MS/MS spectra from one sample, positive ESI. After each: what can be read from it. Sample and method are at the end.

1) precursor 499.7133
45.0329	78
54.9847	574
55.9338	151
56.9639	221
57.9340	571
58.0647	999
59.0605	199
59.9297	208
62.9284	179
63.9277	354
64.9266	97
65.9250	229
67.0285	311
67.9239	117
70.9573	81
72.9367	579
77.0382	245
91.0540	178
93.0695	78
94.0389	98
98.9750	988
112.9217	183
Small ions: 93.0695 C7H9+, 91.0540 C7H7+, 77.0382 C6H5+, 59.0605 C2H7N2+. Commonly read as 91.0540 (benzyl or tropylium), though other structures fit. No formula scored well. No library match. RT = 23.0 min

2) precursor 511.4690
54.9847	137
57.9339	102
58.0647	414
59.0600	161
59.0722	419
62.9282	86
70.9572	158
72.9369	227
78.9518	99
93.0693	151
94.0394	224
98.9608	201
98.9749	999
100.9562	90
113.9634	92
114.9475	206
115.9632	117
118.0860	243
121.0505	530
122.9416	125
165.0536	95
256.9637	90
Small ions: 118.0860 C5H12NO2+, 59.0600 C2H7N2+, 58.0647 C3H8N+. No formula scored well. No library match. RT = 23.0 min

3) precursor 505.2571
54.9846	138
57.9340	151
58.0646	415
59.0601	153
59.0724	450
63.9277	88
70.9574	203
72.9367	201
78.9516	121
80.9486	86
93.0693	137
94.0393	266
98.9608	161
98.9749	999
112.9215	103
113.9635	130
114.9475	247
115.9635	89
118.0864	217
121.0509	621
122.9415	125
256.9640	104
Small ions: 118.0864 C5H12NO2+, 59.0601 C2H7N2+. No formula scored well. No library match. RT = 23.0 min

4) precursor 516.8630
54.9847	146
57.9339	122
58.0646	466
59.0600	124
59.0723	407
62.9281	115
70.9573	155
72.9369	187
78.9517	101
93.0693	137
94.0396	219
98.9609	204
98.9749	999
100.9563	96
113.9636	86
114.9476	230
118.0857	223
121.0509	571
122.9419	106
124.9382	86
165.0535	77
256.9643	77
Likely inorganic or metal-containing ion. RT = 23.0 min

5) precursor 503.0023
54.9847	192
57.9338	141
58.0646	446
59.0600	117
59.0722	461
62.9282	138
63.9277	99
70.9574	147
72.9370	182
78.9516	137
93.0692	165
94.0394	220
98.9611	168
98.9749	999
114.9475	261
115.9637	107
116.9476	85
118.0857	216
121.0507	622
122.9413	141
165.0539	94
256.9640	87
Small ions: 59.0600 C2H7N2+. No formula scored well. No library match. RT = 23.1 min

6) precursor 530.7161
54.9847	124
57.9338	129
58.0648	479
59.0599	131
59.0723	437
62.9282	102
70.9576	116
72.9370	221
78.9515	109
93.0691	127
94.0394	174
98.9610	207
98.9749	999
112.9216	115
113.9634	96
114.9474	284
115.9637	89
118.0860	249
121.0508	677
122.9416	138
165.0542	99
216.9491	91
Likely inorganic or metal-containing ion. RT = 23.1 min

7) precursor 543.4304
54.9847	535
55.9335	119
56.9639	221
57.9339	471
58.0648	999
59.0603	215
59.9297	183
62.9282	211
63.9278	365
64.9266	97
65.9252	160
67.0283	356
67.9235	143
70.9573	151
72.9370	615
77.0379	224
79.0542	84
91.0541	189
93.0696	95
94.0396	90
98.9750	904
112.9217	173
Small ions: 94.0396 C4H4N3+, 93.0696 C7H9+, 91.0541 C7H7+, 79.0542 C6H7+, 59.0603 C2H7N2+, 58.0648 C3H8N+. Commonly read as 91.0541 (benzyl or tropylium), though other structures fit. No formula scored well. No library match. RT = 23.1 min

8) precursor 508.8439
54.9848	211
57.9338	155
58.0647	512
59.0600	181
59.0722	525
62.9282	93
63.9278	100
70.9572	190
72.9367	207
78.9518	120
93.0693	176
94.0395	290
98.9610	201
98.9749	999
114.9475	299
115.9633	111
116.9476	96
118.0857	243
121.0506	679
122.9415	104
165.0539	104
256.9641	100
Likely inorganic or metal-containing ion. RT = 23.1 min

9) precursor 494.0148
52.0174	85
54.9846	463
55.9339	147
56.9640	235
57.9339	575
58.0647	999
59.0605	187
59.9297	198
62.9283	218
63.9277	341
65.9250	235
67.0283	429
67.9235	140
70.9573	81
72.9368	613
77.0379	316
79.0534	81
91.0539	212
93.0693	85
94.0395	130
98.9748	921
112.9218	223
Small ions: 91.0539 C7H7+, 59.0605 C2H7N2+. Commonly read as 91.0539 (benzyl or tropylium), though other structures fit. No formula scored well. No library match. RT = 23.1 min

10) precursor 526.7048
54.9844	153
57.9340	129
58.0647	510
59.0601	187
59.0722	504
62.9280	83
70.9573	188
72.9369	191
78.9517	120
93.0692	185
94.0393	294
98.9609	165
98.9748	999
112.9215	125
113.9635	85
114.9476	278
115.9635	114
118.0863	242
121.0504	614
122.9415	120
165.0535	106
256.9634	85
Likely inorganic or metal-containing ion. RT = 23.1 min

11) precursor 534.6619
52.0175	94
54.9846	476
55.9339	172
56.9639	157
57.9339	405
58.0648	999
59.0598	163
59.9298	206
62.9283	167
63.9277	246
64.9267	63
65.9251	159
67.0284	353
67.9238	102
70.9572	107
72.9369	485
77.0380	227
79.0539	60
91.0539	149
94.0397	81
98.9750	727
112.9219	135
Small ions: 94.0397 C4H4N3+, 91.0539 C7H7+, 79.0539 C6H7+, 58.0648 C3H8N+. No formula scored well. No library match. RT = 23.1 min

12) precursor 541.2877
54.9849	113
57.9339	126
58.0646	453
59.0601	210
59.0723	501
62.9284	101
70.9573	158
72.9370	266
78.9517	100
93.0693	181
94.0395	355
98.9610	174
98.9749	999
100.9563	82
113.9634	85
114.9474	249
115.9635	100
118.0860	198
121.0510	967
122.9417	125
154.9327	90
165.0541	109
Small ions: 118.0860 C5H12NO2+, 59.0601 C2H7N2+. No formula scored well. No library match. RT = 23.1 min

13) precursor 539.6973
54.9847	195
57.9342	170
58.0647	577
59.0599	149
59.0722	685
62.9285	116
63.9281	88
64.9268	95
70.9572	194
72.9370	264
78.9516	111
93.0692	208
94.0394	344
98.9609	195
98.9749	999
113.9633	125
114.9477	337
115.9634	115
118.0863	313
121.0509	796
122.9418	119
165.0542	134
Likely inorganic or metal-containing ion. RT = 23.1 min

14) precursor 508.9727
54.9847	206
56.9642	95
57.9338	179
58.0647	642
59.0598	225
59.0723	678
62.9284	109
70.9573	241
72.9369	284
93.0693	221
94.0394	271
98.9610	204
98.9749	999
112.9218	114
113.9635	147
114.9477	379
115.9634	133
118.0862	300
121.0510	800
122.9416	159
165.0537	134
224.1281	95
Likely inorganic or metal-containing ion. RT = 23.2 min

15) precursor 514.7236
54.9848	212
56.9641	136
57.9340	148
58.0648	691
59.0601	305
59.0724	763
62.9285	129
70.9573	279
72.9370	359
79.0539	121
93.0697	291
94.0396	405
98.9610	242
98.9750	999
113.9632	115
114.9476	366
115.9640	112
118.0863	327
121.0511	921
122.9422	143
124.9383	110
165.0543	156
Likely inorganic or metal-containing ion. RT = 23.2 min

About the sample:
Source given for the study: Water
Preparation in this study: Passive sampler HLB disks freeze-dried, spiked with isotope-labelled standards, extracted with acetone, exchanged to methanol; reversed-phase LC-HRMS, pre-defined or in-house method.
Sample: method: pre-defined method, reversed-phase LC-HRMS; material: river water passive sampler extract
Tags: Network
